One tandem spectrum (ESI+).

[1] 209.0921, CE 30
55.0546:272(C4H7+ (loss of C6H6N2O3)) 86.0969:425 87.0446:105(C4H7O2+ (loss of C6H6N2O)) 101.0603:702(C5H9O2+ (loss of C5H4N2O)) 109.0767:999(C6H9N2+ (loss of C4H4O3)) 123.0641:127 163.0958:902 175.1200:203 179.0303:162 209.0925:370(C10H13N2O3+ (precursor))
Result: Ion C10H13N2O3+, likely [M+H]+ of C10H12N2O3; structure open. This scan alone may not settle the call.

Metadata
Acquired on: Thermo Orbitrap Exploris 480
Preparation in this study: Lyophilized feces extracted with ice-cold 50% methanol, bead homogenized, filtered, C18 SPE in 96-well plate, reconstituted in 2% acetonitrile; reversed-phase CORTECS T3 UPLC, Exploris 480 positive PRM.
Clinical group: ME/CFS patient
Extract: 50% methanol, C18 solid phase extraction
Material: feces
This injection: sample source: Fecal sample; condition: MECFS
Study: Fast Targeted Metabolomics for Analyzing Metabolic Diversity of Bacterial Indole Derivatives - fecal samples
